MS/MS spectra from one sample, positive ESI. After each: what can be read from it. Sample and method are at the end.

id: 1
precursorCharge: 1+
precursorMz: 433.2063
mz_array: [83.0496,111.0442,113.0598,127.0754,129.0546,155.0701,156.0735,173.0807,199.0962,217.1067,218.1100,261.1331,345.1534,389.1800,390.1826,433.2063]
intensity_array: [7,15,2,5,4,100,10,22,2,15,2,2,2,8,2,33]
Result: [M+H]+ of C20H32O10; best candidate, uncertain: 1,4,7,14,17,20-hexaoxacyclohexacosane-8,13,21,26-tetrone, O=C1CCCCC(=O)OCCOCCOC(=O)CCCCC(=O)OCCOCCO1. Likely class: Carboxylic acids and derivatives. Estimated probability 0.67. It comes off at 112 s.
Structure candidates for C20H32O10 [M+H]+, most likely first: 1,4,7,14,17,20-hexaoxacyclohexacosane-8,13,21,26-tetrone, O=C1CCCCC(=O)OCCOCCOC(=O)CCCCC(=O)OCCOCCO1 67%; not listed 33%

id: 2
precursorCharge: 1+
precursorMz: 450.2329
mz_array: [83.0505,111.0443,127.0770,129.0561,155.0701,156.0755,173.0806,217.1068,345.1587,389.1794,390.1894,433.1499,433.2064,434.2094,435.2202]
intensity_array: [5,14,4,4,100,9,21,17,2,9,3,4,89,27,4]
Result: [M+NH4]+ of C20H32O10, probably 1,4,7,14,17,20-hexaoxacyclohexacosane-8,13,21,26-tetrone, O=C1CCCCC(=O)OCCOCCOC(=O)CCCCC(=O)OCCOCCO1. Estimated probability 0.74. It comes off at 103 s.
Structure candidates for C20H32O10 [M+NH4]+, most likely first: 1,4,7,14,17,20-hexaoxacyclohexacosane-8,13,21,26-tetrone, O=C1CCCCC(=O)OCCOCCOC(=O)CCCCC(=O)OCCOCCO1 74%; not listed 26%

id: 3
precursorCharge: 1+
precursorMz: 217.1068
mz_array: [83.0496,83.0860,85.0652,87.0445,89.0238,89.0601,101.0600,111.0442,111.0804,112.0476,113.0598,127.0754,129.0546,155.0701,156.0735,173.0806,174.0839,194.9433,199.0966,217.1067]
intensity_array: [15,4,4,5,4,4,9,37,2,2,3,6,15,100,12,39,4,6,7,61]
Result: [M+H]+ of C10H16O5; best candidate, uncertain: Lactone G (AA-DEG), O=C1CCCCC(=O)OCCOCCO1. Estimated probability 0.63. It comes off at 105 s.
Structure candidates for C10H16O5 [M+H]+, most likely first: Lactone G (AA-DEG), O=C1CCCCC(=O)OCCOCCO1 63%; not listed 37%

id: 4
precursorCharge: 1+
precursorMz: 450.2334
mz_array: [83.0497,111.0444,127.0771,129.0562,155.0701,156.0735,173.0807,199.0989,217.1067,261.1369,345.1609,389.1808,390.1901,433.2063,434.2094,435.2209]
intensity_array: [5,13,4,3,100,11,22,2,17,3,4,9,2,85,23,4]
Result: [M+NH4]+ of C20H32O10, probably 1,4,7,14,17,20-hexaoxacyclohexacosane-8,13,21,26-tetrone, O=C1CCCCC(=O)OCCOCCOC(=O)CCCCC(=O)OCCOCCO1. Estimated probability 0.74. It comes off at 116 s.
Structure candidates for C20H32O10 [M+NH4]+, most likely first: 1,4,7,14,17,20-hexaoxacyclohexacosane-8,13,21,26-tetrone, O=C1CCCCC(=O)OCCOCCOC(=O)CCCCC(=O)OCCOCCO1 74%; not listed 26%

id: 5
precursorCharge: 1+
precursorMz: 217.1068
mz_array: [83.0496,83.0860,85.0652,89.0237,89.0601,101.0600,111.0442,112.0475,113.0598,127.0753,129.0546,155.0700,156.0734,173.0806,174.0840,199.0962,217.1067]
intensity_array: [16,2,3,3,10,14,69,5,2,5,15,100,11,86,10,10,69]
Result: Tentatively Lactone G (AA-DEG), O=C1CCCCC(=O)OCCOCCO1 or a related isomer (C10H16O5, [M+H]+). Estimated probability 0.64. It comes off at 111 s.
Structure candidates, most likely first: Lactone G (AA-DEG), O=C1CCCCC(=O)OCCOCCO1 as [M+H]+ 49%; bis(2-hydroxyethyl) hexanedioate, O=C(CCCCC(=O)OCCO)OCCO as [M+H-H2O]+ 7%; 6-[2-(2-hydroxyethoxy)ethoxy]-6-oxohexanoic acid, O=C(O)CCCCC(=O)OCCOCCO as [M+H-H2O]+ 6%; not listed 38%

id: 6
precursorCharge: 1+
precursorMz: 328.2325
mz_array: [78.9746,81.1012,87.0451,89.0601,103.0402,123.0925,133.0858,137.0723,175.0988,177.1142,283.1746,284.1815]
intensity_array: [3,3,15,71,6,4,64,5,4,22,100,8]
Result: [M+NH4]+ of C14H30O7; best candidate, uncertain: CCOCCOCCOCCOCCOCCOCCO. Estimated probability 0.61. It comes off at 97 s.
Structure candidates for C14H30O7 [M+NH4]+, most likely first: CCOCCOCCOCCOCCOCCOCCO 61%; not listed 39%

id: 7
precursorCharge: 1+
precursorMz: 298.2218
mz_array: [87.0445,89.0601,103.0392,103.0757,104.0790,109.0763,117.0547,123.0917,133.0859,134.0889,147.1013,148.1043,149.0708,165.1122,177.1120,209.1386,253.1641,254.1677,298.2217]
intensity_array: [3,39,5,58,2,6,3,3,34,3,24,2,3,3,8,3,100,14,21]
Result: Best ion formula, uncertain: C13H32NO6+. Estimated probability 0.57. It comes off at 105 s.

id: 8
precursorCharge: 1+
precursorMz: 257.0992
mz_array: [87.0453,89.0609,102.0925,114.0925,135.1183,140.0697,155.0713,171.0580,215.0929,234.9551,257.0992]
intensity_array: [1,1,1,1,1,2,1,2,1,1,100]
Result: Composition C10H18NaO6+; not identified further. This ion alone may not settle the call. It comes off at 102 s.

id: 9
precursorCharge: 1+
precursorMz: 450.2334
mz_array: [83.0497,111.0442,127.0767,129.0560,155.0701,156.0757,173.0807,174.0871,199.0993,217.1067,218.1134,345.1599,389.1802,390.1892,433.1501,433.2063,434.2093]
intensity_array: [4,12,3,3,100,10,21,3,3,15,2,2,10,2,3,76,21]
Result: [M+NH4]+ of C20H32O10, probably 1,4,7,14,17,20-hexaoxacyclohexacosane-8,13,21,26-tetrone, O=C1CCCCC(=O)OCCOCCOC(=O)CCCCC(=O)OCCOCCO1. Likely class: Carboxylic acids and derivatives. Estimated probability 0.74. It comes off at 110 s.
Structure candidates for C20H32O10 [M+NH4]+, most likely first: 1,4,7,14,17,20-hexaoxacyclohexacosane-8,13,21,26-tetrone, O=C1CCCCC(=O)OCCOCCOC(=O)CCCCC(=O)OCCOCCO1 74%; not listed 26%

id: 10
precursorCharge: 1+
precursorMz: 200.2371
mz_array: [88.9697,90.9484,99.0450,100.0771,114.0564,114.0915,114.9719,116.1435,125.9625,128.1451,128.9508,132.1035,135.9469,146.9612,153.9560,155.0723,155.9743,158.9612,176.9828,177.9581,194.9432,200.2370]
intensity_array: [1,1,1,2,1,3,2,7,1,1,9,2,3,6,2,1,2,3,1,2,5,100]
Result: Composition C13H30N+; not identified further. A better scan would help confirm this. It comes off at 98 s.

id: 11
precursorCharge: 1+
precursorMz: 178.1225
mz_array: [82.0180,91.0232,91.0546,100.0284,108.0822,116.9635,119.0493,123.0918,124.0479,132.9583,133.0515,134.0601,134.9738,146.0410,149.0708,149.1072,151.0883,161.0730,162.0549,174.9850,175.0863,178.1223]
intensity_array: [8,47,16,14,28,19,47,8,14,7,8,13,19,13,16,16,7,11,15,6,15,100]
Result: Composition C11H16NO+; not identified further. It comes off at 109 s.

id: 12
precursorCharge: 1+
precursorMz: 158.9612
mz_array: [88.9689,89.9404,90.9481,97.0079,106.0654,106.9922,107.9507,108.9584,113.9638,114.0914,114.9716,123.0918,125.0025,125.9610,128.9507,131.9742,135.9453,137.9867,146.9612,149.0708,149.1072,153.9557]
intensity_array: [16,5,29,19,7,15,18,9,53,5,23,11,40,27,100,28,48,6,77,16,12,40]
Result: Reads as inorganic or metal-containing ion. Estimated probability 0.80. It comes off at 98 s.

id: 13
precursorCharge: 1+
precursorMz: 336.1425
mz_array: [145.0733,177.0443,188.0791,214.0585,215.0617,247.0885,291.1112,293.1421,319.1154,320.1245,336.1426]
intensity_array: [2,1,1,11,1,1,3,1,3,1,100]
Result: Likely formula C16H19N5O2 ([M+Na]+, ion C16H19N5NaO2+). Estimated probability 0.80. It comes off at 101 s.

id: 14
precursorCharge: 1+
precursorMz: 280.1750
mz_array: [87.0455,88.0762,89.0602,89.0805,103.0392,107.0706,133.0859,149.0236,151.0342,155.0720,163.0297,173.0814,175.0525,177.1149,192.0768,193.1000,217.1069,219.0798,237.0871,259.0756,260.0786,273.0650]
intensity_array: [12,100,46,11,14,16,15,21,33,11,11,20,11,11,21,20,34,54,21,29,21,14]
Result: Best ion formula, uncertain: C12H26NO6+. A better scan would help confirm this. It comes off at 111 s.

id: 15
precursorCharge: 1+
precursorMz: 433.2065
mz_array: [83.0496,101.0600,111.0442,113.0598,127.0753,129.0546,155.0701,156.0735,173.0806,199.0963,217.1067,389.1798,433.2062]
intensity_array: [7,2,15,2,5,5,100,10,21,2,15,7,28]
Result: [M+H]+ of C20H32O10; best candidate, uncertain: 1,4,7,14,17,20-hexaoxacyclohexacosane-8,13,21,26-tetrone, O=C1CCCCC(=O)OCCOCCOC(=O)CCCCC(=O)OCCOCCO1. Estimated probability 0.67. It comes off at 100 s.
Structure candidates for C20H32O10 [M+H]+, most likely first: 1,4,7,14,17,20-hexaoxacyclohexacosane-8,13,21,26-tetrone, O=C1CCCCC(=O)OCCOCCOC(=O)CCCCC(=O)OCCOCCO1 67%; not listed 33%

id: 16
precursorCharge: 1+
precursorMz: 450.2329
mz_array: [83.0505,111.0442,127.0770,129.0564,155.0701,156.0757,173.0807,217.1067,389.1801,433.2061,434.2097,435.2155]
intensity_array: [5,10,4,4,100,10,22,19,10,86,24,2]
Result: [M+NH4]+ of C20H32O10, probably 1,4,7,14,17,20-hexaoxacyclohexacosane-8,13,21,26-tetrone, O=C1CCCCC(=O)OCCOCCOC(=O)CCCCC(=O)OCCOCCO1. Estimated probability 0.74. It comes off at 97 s.
Structure candidates for C20H32O10 [M+NH4]+, most likely first: 1,4,7,14,17,20-hexaoxacyclohexacosane-8,13,21,26-tetrone, O=C1CCCCC(=O)OCCOCCOC(=O)CCCCC(=O)OCCOCCO1 74%; not listed 26%

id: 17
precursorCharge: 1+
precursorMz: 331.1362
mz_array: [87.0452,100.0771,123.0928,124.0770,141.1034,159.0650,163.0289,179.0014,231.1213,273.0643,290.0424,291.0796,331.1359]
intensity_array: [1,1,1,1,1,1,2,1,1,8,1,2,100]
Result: Composition C13H24NaO8+; not identified further. This ion alone may not settle the call. It comes off at 109 s.

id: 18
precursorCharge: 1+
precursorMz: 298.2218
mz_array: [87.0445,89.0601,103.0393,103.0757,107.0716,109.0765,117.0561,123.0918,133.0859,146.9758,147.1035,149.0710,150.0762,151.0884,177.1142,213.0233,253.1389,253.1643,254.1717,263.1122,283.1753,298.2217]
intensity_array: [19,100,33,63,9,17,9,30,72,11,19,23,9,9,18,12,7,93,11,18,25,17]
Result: Best ion formula, uncertain: C13H32NO6+. Estimated probability 0.57. It comes off at 99 s.

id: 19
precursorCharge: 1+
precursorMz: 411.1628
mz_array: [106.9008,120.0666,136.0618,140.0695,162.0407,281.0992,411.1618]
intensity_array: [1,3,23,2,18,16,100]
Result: Likely formula C16H22N6O7 ([M+H]+, ion C16H23N6O7+). Estimated probability 0.78. It comes off at 103 s.
Structure candidates for C16H22N6O7 [M+H]+, most likely first: CCC1OC(n2cnc3c(NC(=O)NC(C(=O)O)C(C)O)ncnc32)C(O)C1O (in silico) 13%; not listed 87%

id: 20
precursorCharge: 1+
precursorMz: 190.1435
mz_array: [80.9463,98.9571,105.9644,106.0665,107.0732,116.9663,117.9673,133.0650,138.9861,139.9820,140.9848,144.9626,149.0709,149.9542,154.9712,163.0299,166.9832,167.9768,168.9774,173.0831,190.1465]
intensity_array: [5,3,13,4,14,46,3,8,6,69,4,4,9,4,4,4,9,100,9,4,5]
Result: Best ion formula, uncertain: C9H20NO3+. The call may need more than this one scan. Some main peaks are unassigned, so the spectrum may be mixed. It comes off at 104 s.

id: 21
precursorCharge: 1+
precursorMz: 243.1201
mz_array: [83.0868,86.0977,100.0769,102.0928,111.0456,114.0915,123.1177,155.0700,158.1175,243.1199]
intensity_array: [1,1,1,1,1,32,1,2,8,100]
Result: Composition C10H20NaO5+; not identified further. This ion alone may not settle the call. It comes off at 99 s.

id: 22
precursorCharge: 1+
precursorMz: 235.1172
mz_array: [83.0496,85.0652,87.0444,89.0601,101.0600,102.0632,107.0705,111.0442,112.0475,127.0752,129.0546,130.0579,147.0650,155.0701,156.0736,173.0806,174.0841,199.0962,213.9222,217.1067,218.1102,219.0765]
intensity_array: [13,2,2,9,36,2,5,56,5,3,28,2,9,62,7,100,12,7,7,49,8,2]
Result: Likely formula C10H18O6 ([M+H]+, ion C10H19O6+). A better scan would help confirm this. Estimated probability 0.88. It comes off at 108 s.
Structure candidates for C10H18O6 [M+H]+, most likely first: 6-[2-(2-hydroxyethoxy)ethoxy]-6-oxohexanoic acid, O=C(O)CCCCC(=O)OCCOCCO 8%; bis(2-hydroxyethyl) hexanedioate, O=C(CCCCC(=O)OCCO)OCCO 5%; not listed 87%

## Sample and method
Sample origin: Homo sapiens
Mass spectrometer: Q Exactive
Study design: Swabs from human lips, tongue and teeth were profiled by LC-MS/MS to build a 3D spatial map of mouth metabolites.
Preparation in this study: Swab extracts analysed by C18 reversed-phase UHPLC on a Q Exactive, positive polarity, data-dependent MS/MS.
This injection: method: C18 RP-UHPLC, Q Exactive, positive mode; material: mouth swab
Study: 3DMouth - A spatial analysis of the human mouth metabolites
Tags: Human, Swab, Mouth, Teeth
